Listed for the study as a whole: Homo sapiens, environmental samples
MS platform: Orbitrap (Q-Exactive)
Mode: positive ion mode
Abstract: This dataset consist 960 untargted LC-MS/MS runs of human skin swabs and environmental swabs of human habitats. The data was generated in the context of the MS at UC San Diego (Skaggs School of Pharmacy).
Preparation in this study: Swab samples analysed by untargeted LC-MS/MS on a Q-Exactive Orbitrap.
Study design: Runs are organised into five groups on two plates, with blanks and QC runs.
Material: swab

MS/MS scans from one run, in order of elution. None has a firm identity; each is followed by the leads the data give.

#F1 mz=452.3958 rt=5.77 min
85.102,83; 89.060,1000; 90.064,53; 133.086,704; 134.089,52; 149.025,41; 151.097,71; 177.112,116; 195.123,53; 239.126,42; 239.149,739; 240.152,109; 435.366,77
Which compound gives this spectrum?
[M+NH4]+ of C24H50O6; probably CCCCCCCCCCCCCCOCCOCCOCCOCCOCCO or a near isomer. Likely class: Organooxygen compounds.
Structure candidates for C24H50O6 [M+NH4]+, most likely first: 0.74 CCCCCCCCCCCCCCOCCOCCOCCOCCOCCO; 0.26 not listed
Peak formulas, by exact mass: 239.149: C10H23O6+; 195.123: C8H19O5+; 151.097: C6H15O4+; 85.102: C6H13+

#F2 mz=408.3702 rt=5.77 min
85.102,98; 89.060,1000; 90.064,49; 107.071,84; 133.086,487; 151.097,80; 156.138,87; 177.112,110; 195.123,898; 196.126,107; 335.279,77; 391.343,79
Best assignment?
Tentatively 2-[2-[2-(2-tetradecoxyethoxy)ethoxy]ethoxy]ethanol, CCCCCCCCCCCCCCOCCOCCOCCOCCO or a related isomer (C22H46O5, [M+NH4]+). Likely class: Organooxygen compounds.
Structure candidates for C22H46O5 [M+NH4]+, most likely first: 0.62 2-[2-[2-(2-tetradecoxyethoxy)ethoxy]ethoxy]ethanol, CCCCCCCCCCCCCCOCCOCCOCCOCCO; 0.38 not listed
Peak formulas, by exact mass: 391.343: C22H47O5+; 335.279: C18H39O5+; 195.123: C8H19O5+; 156.138: C9H18NO+; 151.097: C6H15O4+; 107.071: C4H11O3+; 85.102: C6H13+

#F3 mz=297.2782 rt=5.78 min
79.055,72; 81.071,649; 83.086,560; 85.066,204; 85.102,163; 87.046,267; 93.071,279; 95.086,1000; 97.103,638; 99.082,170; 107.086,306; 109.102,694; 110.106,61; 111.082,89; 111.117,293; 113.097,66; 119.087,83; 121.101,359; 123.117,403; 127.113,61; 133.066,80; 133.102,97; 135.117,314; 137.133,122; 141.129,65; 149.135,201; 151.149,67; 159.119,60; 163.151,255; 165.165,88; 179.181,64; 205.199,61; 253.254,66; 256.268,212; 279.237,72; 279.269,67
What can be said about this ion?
C19H37O2+; most likely C19H36O2 as [M+H]+. No structure assigned.
Peak formulas, by exact mass: 279.269: C19H35O+; 253.254: C17H33O+; 151.149: C11H19+; 141.129: C9H17O+; 137.133: C10H17+; 135.117: C10H15+; 133.102: C10H13+; 121.101: C9H13+; 119.087: C9H11+; 113.097: C7H13O+; 111.117: C8H15+; 111.082: C7H11O+; 109.102: C8H13+; 107.086: C8H11+; 95.086: C7H11+; 85.102: C6H13+; 83.086: C6H11+; 81.071: C6H9+; 79.055: C6H7+

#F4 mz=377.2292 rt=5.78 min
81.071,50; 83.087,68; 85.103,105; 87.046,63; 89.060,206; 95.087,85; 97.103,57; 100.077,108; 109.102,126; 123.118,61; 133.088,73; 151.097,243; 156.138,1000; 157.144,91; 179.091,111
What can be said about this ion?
Tentative composition C20H34NaO5+. This ion alone may not settle the call. Some main peaks are unassigned, so the spectrum may be mixed.

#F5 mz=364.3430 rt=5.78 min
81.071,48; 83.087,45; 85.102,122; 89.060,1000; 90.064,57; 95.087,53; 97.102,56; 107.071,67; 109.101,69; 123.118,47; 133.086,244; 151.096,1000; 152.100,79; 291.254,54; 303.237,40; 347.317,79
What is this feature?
Tentatively 2-[2-(2-tetradecoxyethoxy)ethoxy]ethanol, CCCCCCCCCCCCCCOCCOCCOCCO or a related isomer (C20H42O4, [M+NH4]+). Likely class: Organooxygen compounds.
Structure candidates for C20H42O4 [M+NH4]+, most likely first: 0.59 2-[2-(2-tetradecoxyethoxy)ethoxy]ethanol, CCCCCCCCCCCCCCOCCOCCOCCO; 0.41 not listed
Peak formulas, by exact mass: 347.317: C20H43O4+; 291.254: C16H35O4+; 151.096: C6H15O4+; 109.101: C8H13+; 107.071: C4H11O3+; 97.102: C7H13+; 85.102: C6H13+

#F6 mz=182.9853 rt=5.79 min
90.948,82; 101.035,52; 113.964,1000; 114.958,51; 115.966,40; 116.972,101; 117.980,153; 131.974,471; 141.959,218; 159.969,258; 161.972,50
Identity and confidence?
Reads as inorganic or metal-containing ion.

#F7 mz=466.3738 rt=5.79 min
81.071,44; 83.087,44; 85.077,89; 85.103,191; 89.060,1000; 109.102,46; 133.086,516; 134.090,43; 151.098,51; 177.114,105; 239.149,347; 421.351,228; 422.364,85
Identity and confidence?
C24H52NO7+; most likely C24H48O7 as [M+NH4]+. No structure assigned. A better scan would help confirm this.
Peak formulas, by exact mass: 239.149: C10H23O6+; 151.098: C6H15O4+; 109.102: C8H13+; 81.071: C6H9+

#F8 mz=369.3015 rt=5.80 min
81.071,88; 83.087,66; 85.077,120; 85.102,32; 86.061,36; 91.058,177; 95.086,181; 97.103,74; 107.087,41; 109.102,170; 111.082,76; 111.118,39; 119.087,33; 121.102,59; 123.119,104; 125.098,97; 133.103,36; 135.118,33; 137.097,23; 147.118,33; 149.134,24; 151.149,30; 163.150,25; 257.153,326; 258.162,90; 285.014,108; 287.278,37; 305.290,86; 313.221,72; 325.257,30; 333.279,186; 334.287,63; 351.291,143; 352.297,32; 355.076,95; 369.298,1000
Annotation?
Small ions: 151.149 C11H19+, 137.097 C9H13O+, 121.102 C9H13+, 111.118 C8H15+, 109.102 C8H13+, 95.086 C7H11+. No formula scored well. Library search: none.

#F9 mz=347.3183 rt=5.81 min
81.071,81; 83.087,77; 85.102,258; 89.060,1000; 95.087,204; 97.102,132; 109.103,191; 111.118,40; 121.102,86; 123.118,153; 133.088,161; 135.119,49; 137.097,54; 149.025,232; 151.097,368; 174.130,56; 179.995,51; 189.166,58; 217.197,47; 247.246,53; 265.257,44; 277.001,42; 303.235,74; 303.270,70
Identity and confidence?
Small ions: 137.097 C9H13O+, 121.102 C9H13+, 97.102 C7H13+, 89.060 C4H9O2+, 85.102 C6H13+. Often a marker: 89.060 (polyethylene glycol unit); isomers are possible. No formula scored well. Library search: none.

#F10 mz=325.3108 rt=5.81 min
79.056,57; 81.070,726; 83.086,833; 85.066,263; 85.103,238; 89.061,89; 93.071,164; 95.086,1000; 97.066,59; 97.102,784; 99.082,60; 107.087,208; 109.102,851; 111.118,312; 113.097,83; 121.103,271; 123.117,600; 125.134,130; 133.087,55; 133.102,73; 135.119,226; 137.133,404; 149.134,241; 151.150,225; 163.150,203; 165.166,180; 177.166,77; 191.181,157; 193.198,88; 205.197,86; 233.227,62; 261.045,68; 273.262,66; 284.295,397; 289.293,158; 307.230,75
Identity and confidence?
C21H41O2+; most likely C21H40O2 as [M+H]+. No structure assigned.
Peak formulas, by exact mass: 137.133: C10H17+; 133.102: C10H13+; 125.134: C9H17+; 113.097: C7H13O+; 109.102: C8H13+; 99.082: C6H11O+; 97.102: C7H13+; 95.086: C7H11+; 83.086: C6H11+; 81.070: C6H9+

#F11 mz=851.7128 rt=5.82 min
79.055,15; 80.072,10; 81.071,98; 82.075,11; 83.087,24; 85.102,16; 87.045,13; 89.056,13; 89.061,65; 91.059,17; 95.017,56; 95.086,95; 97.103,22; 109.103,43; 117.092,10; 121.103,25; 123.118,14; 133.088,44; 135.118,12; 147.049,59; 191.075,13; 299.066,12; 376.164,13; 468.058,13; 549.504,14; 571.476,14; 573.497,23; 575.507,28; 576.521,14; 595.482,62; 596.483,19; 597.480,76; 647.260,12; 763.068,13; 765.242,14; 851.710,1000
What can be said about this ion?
The ion is C53H96NaO6+. This ion alone may not settle the call.

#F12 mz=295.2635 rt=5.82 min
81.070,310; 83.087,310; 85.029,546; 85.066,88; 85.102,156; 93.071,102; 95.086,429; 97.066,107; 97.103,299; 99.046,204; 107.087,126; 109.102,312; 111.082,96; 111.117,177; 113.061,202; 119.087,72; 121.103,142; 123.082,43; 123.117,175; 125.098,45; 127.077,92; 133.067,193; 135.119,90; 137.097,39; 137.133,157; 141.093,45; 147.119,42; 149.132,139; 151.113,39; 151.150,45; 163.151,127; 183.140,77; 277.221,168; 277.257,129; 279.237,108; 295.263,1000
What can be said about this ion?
The ion is C19H35O2+.

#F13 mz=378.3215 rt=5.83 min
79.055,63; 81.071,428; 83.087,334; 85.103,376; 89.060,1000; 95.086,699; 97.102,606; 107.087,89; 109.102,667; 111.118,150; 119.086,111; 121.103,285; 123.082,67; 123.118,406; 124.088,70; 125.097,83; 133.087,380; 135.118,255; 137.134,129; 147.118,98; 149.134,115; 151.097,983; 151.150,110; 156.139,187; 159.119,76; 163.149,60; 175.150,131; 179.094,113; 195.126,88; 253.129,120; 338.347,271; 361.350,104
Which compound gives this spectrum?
C20H44NO5+; most likely C20H40O5 as [M+NH4]+. No structure assigned.
Peak formulas, by exact mass: 175.150: C13H19+; 163.149: C12H19+; 156.139: C9H18NO+; 151.097: C6H15O4+; 147.118: C11H15+; 137.134: C10H17+; 135.118: C10H15+; 125.097: C8H13O+; 123.082: C8H11O+; 119.086: C9H11+; 111.118: C8H15+; 109.102: C8H13+; 107.087: C8H11+; 97.102: C7H13+; 95.086: C7H11+; 79.055: C6H7+

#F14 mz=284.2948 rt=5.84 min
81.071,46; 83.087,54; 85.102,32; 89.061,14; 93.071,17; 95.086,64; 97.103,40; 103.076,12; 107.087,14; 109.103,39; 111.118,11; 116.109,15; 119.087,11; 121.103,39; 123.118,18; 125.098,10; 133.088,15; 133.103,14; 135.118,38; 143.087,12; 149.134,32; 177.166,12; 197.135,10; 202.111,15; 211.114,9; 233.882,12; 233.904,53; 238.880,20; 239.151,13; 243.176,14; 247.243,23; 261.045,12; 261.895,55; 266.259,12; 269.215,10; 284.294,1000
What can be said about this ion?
Tentative composition C18H38NO+. A better scan would help confirm this.

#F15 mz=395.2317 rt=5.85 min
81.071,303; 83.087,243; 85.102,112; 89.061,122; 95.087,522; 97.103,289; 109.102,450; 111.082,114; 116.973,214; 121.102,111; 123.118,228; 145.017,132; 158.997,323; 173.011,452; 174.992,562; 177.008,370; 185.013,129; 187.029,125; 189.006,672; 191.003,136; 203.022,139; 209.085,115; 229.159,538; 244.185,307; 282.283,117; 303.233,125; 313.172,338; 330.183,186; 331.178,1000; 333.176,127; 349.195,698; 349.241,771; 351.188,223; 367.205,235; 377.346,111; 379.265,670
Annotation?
Probably not a sample metabolite as such: calcium adduct ion, CaC18H35N4O3+.
